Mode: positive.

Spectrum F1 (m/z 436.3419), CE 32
57.0336 60 C3H5O+
67.0542 96 C5H7+
69.0698 54 C5H9+
79.0541 76 C6H7+
81.0698 100 C6H9+
91.0542 99 C7H7+
93.0697 82 C7H9+
95.0854 97 C7H11+
99.0438 52 C5H7O2+
105.0696 66 C8H9+
107.0854 66 C8H11+
109.1010 65 C8H13+
117.0697 66 C9H9+
119.0853 64 C9H11+
121.1011 63
131.0853 92 C10H11+
133.1008 54 C10H13+
143.0854 49 C11H11+
145.1011 60 C11H13+
171.1168 54 C13H15+
185.1324 44 C14H17+
295.2417 47 C22H31+ (loss of C2H16NNaO4)
-> A weak lead: CAR 17:0, C24H47NO4, [M+Na]+. Another ion of the same compound would help confirm this. Eluted at 5.6 min.

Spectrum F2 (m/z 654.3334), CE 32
57.0693 13 C4H9+
83.0490 14 C5H7O+
147.1167 13 C11H15+
239.0464 4 C11H12O4P+
337.0232 27 C11H15O8P2+
393.0855 10 C15H23O8P2+
469.1169 5 C21H27O8P2+ (loss of C12H27N)
525.1791 27 C25H35O8P2+ (loss of C8H19N)
581.2422 70 C29H43O8P2+ (loss of C4H11N)
637.3057 100 C33H51O8P2+ (loss of NH3)
638.3085 4
-> Tentatively CC(C)(C)c1ccc(OP2(=O)OCC3(CO2)COP(=O)(Oc2ccc(C(C)(C)C)cc2C(C)(C)C)OC3)c(C(C)(C)C)c1 (C33H50O8P2, [M+NH4]+). Likely class: Organic phosphoric acids and derivatives. Eluted at 5.7 min.
Chance of each structure for C33H50O8P2 [M+NH4]+: CC(C)(C)c1ccc(OP2(=O)OCC3(CO2)COP(=O)(Oc2ccc(C(C)(C)C)cc2C(C)(C)C)OC3)c(C(C)(C)C)c1 (65%) | other (35%)

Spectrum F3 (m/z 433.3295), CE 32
55.0542 2 C4H7+
57.0699 4 C4H9+
67.0539 2 C5H7+
69.0697 5 C5H9+
71.0855 9 C5H11+
81.0695 3 C6H9+
83.0852 2 C6H11+
85.1010 5 C6H13+
95.0854 5 C7H11+
97.0645 4 C6H9O+
99.0436 2 C5H7O2+
101.0592 1 C5H9O2+
107.0849 2 C8H11+
109.0643 1 C7H9O+
109.1011 5 C8H13+
113.0590 2 C6H9O2+
121.1008 3
123.0800 4
123.1164 3
137.0954 2 C9H13O+
149.0232 5
433.3267 100 C25H46NaO4+ precursor
-> Likely formula C25H46O4 ([M+Na]+, ion C25H46NaO4+). Another ion of the same compound would help confirm this. Eluted at 5.7 min.

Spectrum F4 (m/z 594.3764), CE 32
60.0808 4 C3H10N+
86.0963 20 C5H12N+
124.9995 11 C2H6O4P+
184.0728 100 C5H15NO4P+
594.3760 46 C29H57NO9P+ precursor
-> Likely the lipid PC 21:1;O (C29H57NO9P, [M]+). Eluted at 5.5 min.

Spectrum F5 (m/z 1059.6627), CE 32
86.0963 17 C5H12N+
104.1068 50 C5H14NO+
124.9995 8
184.0728 68
504.3432 9
522.3539 100
606.3759 5
-> Best ion formula, uncertain: C49H102N2NaO16P2+. Another ion of the same compound would help confirm this. Eluted at 5.5 min.

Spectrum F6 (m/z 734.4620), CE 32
86.0963 19 C5H12N+
124.9996 11 C2H6O4P+
184.0729 100 C5H15NO4P+
684.4241 29 C36H63NO9P+ (loss of CH6O2)
734.4527 5 C37H69NO11P+ precursor
-> Best ion formula, uncertain: C37H69NO11P+. Eluted at 5.7 min.

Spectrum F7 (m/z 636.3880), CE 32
60.0808 5 C3H10N+
86.0963 21 C5H12N+
124.9995 12 C2H6O4P+
184.0728 100 C5H15NO4P+
185.0972 5
636.3904 39 C31H59NO10P+ precursor
-> Best ion formula, uncertain: C31H59NO10P+. Eluted at 5.6 min.

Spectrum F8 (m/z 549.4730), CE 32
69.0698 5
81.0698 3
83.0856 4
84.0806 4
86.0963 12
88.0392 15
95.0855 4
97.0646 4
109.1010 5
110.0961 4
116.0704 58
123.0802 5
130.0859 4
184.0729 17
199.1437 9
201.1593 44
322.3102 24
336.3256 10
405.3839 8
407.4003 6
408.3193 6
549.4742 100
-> Small ions: 116.0704 C5H10NO2+, 110.0961 C7H12N+, 109.1010 C8H13+, 95.0855 C7H11+, 88.0392 C3H6NO2+, 86.0963 C5H12N+, 84.0806 C5H10N+, 83.0856 C6H11+, 81.0698 C6H9+, 69.0698 C5H9+. Ranked ion formulas (unconfirmed): C32H61N4O3+ (score 0.18, explains 100%). Eluted at 5.6 min.

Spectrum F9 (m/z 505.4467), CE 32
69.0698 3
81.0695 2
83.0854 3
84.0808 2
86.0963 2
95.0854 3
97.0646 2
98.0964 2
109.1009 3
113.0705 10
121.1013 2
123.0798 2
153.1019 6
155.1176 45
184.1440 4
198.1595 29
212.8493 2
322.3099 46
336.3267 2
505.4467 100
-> Small ions: 113.0705 C5H9N2O+, 109.1009 C8H13+, 95.0854 C7H11+, 86.0963 C5H12N+, 83.0854 C6H11+, 69.0698 C5H9+. Ranked ion formulas (unconfirmed): C30H57N4O2+ (score 0.27, explains 97%). Eluted at 5.5 min.

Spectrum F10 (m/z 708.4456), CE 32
60.0808 4 C3H10N+
86.0963 20 C5H12N+
124.9995 12 C2H6O4P+
184.0728 100 C5H15NO4P+
658.4082 34 C34H61NO9P+ (loss of CH6O2)
708.4440 4 C35H67NO11P+ precursor
-> Best ion formula, uncertain: C35H67NO11P+. Eluted at 5.5 min.

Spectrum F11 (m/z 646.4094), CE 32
60.0808 4 C3H10N+
86.0963 23 C5H12N+
124.9996 12 C2H6O4P+
184.0729 100 C5H15NO4P+
646.4083 53 C33H61NO9P+ precursor
-> Best ion formula, uncertain: C33H61NO9P+. Eluted at 5.7 min.

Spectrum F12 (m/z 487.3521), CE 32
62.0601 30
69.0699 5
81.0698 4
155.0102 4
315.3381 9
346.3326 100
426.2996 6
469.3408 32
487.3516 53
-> Losses from the precursor: H2O to 469.3408, C2H8NO4P to 346.3326. Small ions: 62.0601 C2H8NO+. Eluted at 5.5 min.

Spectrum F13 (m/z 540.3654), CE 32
60.0808 9 C3H10N+
86.0963 25 C5H12N+
104.1068 90 C5H14NO+
124.9995 14 C2H6O4P+
184.0729 67 C5H15NO4P+
522.3540 8 C26H53NO7P+ (loss of H2O)
540.3648 100 C26H55NO8P+ precursor
-> Likely formula C26H54NO8P ([M+H]+, ion C26H55NO8P+). Likely class: Glycerophospholipids. Eluted at 5.6 min.

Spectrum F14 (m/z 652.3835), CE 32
60.0807 4 C3H10N+
67.0542 5 C5H7+
69.0697 8 C5H9+
81.0334 46 C5H5O+
81.0698 7 C6H9+
83.0854 5 C6H11+
86.0963 11 C5H12N+
95.0854 8 C7H11+
109.1011 6 C8H13+
121.1008 4
124.9995 7 C2H6O4P+
184.0729 59 C5H15NO4P+
265.2519 4 C18H33O+
461.3253 100 C28H45O5+ (loss of C3H14NO6P)
602.3450 25 C30H53NO9P+ (loss of CH6O2)
-> A weak lead: PS 25:1;O, C31H58NO11P, [M+H]+. This spectrum alone may not be enough to confirm it. Eluted at 5.6 min.

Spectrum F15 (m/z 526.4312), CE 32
57.0699 9 C4H9+
69.0698 15 C5H9+
81.0698 9 C6H9+
83.0854 9 C6H11+
89.0596 92
95.0854 14 C7H11+
97.1013 8 C7H13+
103.0389 21 C4H7O3+
107.0853 7 C8H11+
109.1011 19 C8H13+
121.1011 7
123.0801 12
123.1165 12
133.0856 55
177.1117 14
327.2012 100 C14H31O8+ (loss of C13H29N)
341.1807 9
341.3051 19
385.2723 13
491.4005 8
509.4070 22 C27H57O8+ (loss of NH3)
526.4352 47 C27H60NO8+ precursor
-> Best ion formula, uncertain: C27H60NO8+. This spectrum alone may not be enough to confirm it. Eluted at 5.7 min.

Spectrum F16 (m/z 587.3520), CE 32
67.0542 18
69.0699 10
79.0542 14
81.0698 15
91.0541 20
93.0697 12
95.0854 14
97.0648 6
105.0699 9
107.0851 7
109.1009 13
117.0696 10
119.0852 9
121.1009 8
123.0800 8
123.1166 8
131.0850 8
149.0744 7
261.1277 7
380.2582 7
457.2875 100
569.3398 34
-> Losses from the precursor: H2O to 569.3398. Ranked ion formulas (unconfirmed): C29H51N2O10+ (score 0.50, explains 93%); C33H51N2O5S+ (score 0.39, explains 100%). The first would be C29H50N2O10 as [M+H]+. Under C29H51N2O10+: peaks explained: 569.3398 C29H49N2O9+, 261.1277 C19H17O+, 131.0850 C10H11+, 119.0852 C9H11+, 117.0696 C9H9+, 109.1009 C8H13+, 107.0851 C8H11+, 105.0699 C8H9+, 97.0648 C6H9O+, 95.0854 C7H11+, 93.0697 C7H9+, 91.0541 C7H7+, 81.0698 C6H9+, 79.0542 C6H7+, 69.0699 C5H9+, 67.0542 C5H7+. Eluted at 5.7 min.

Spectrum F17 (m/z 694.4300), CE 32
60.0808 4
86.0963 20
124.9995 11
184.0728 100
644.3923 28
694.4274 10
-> Small ions: 86.0963 C5H12N+. Ranked ion formulas (unconfirmed): C34H65NO11P+ (score 0.40, explains 94%). Eluted at 5.5 min.

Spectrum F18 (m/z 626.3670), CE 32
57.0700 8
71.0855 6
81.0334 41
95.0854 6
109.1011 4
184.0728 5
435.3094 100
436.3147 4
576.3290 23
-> Small ions: 95.0854 C7H11+, 71.0855 C5H11+, 57.0700 C4H9+. Ranked ion formulas (unconfirmed): C29H57NO11P+ (score 0.47, explains 100%). Eluted at 5.5 min.

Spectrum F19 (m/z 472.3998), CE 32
55.0543 28 C4H7+
57.0700 39 C4H9+
69.0698 100 C5H9+
71.0854 26 C5H11+
81.0697 43 C6H9+
83.0854 64 C6H11+
95.0854 72 C7H11+
97.0644 33 C6H9O+
97.1012 46 C7H13+
99.0439 25 C5H7O2+
107.0853 32 C8H11+
109.1010 89 C8H13+
111.0801 27 C7H11O+
111.1165 34 C8H15+
113.0598 25 C6H9O2+
121.1009 31
123.0803 60
123.1166 54
137.0955 21 C9H13O+
151.1477 22 C11H19+
155.1064 47 C9H15O2+
419.3507 50 C27H47O3+ (loss of 2 H2O + NH3)
-> Best ion formula, uncertain: C27H54NO5+. This spectrum alone may not be enough to confirm it. Eluted at 5.5 min.

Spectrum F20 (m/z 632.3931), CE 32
60.0808 5 C3H10N+
86.0963 21 C5H12N+
124.9995 11 C2H6O4P+
184.0728 100 C5H15NO4P+
632.3927 49 C32H59NO9P+ precursor
-> The ion is C32H59NO9P+. Likely class: Glycerophospholipids. Eluted at 5.5 min.
Chance of each structure for C32H59NO9P [M+H]+: CCCCCCCCCCCCCCCC(=O)OCC(COP(=O)(O)OCC[N+](C)(C)C)OC(=O)CCCc1ccco1 (21%) | other (79%)

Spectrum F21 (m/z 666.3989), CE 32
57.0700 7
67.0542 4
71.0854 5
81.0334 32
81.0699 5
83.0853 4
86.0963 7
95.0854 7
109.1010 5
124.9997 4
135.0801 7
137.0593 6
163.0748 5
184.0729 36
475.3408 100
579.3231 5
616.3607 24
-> Small ions: 109.1010 C8H13+, 95.0854 C7H11+, 86.0963 C5H12N+, 81.0699 C6H9+, 71.0854 C5H11+, 57.0700 C4H9+. Eluted at 5.6 min.

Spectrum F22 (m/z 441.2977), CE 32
55.0543 1 C4H7+
57.0698 1 C4H9+
69.0698 5 C5H9+
81.0698 2 C6H9+
83.0854 3 C6H11+
95.0855 5 C7H11+
97.0645 2 C6H9O+
97.1012 2 C7H13+
99.0439 4 C5H7O2+
107.0853 2 C8H11+
109.1010 6 C8H13+
111.1166 2 C8H15+
121.1010 2
123.0803 3
123.1163 3
125.0960 1 C8H13O+
135.1162 1 C10H15+
137.0956 1 C9H13O+
151.1479 1 C11H19+
300.9904 1
423.3750 2
441.2973 100 C26H42NaO4+ precursor
-> A weak lead: MG 23:5, C26H42O4, [M+Na]+. Another ion of the same compound would help confirm this. Eluted at 5.7 min.

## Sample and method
Sample origin: Mus musculus
Acquired on: Thermo Q Exactive HF hybrid Orbitrap
Material: liver
Medium: standard chow diet
Dataset: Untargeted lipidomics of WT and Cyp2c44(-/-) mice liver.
